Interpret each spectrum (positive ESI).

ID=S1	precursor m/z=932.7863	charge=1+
67.0549/79 (C5H7+)
69.0706/66 (C5H9+)
79.0549/53 (C6H7+)
81.0705/95 (C6H9+)
83.0862/54 (C6H11+)
88.1127/57
93.0704/70 (C7H9+)
95.0860/100 (C7H11+)
107.0859/34 (C8H11+)
109.1015/51 (C8H13+)
121.1014/46 (C9H13+)
135.1171/35 (C10H15+)
603.5345/64 (C39H71O4+)
615.4985/75 (C39H67O5+)
Result: Best ion formula, uncertain: C57H106NO8+. (p = 0.78). Eluted at 11.9 min.

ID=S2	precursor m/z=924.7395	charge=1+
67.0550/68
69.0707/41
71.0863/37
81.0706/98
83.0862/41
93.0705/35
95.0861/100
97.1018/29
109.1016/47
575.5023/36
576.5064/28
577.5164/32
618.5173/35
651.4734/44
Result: Best ion formula, uncertain: C56H100NaO8+. What was isolated is the M+1 isotope of that ion. (p = 0.56). Eluted at 11.9 min.

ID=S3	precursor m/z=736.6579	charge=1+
59.0612/6
67.0551/5 (C5H7+)
74.0971/100
81.0705/8 (C6H9+)
95.0860/9 (C7H11+)
109.1015/6 (C8H13+)
147.1170/6 (C11H15+)
159.1168/5 (C12H15+)
161.1325/5 (C12H17+)
367.3357/12 (C27H43+)
369.3515/18 (C27H45+)
462.3503/12
463.3527/6
464.3489/5
Result: Best ion formula, uncertain: C49H86NO3+. (p = 0.74). Eluted at 11.9 min.

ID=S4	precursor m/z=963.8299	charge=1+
67.0550/21 (C5H7+)
69.0707/18 (C5H9+)
81.0708/27 (C6H9+)
88.1127/100 (C5H14N+)
89.1159/16
91.0549/15 (C7H7+)
91.9342/19
95.0862/39 (C7H11+)
109.1017/19 (C8H13+)
159.1174/20 (C12H15+)
367.3354/27
399.3619/45
400.3650/21
895.7358/17
Result: Best ion formula, uncertain: C58H111N2O8+. This ion alone may not settle the call. (p = 0.64). Eluted at 11.9 min.

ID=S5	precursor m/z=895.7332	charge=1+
67.0550/13 (C5H7+)
69.0706/10 (C5H9+)
71.0862/7 (C5H11+)
81.0705/19 (C6H9+)
83.0861/11 (C6H11+)
93.0704/7 (C7H9+)
95.0860/23 (C7H11+)
109.1015/12 (C8H13+)
319.2240/8 (C18H32NaO3+)
399.3615/9
591.4981/12
613.4801/10
639.4943/10 (C39H68NaO5+)
895.7356/100 (C55H100NaO7+ precursor)
Result: Best ion formula, uncertain: C55H100NaO7+. Eluted at 11.9 min.

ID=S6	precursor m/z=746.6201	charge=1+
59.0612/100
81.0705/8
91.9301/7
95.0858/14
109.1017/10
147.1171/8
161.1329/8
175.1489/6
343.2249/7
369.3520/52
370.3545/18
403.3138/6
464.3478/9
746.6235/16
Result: Fragments with one fitting formula: 161.1329 C12H17+, 147.1171 C11H15+, 109.1017 C8H13+, 95.0858 C7H11+, 81.0705 C6H9+, 59.0612 C2H7N2+. Eluted at 11.9 min.

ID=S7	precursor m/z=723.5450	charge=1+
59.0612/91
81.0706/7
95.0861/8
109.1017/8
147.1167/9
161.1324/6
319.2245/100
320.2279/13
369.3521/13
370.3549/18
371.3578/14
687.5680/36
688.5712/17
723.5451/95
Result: Precursor loses HCl to 687.5680. Fragments with one fitting formula: 109.1017 C8H13+, 95.0861 C7H11+, 81.0706 C6H9+, 59.0612 C2H7N2+. Eluted at 11.9 min.

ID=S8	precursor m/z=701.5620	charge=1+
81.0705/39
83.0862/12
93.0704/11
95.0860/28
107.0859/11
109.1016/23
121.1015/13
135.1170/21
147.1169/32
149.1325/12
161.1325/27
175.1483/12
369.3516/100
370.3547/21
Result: Fragments with one fitting formula: 135.1170 C10H15+, 121.1015 C9H13+, 109.1016 C8H13+, 107.0859 C8H11+, 95.0860 C7H11+, 93.0704 C7H9+, 83.0862 C6H11+, 81.0705 C6H9+. Eluted at 11.9 min.

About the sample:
Species: Homo sapiens
Material: plasma
Extract: chloroform/methanol (2:1)
Title: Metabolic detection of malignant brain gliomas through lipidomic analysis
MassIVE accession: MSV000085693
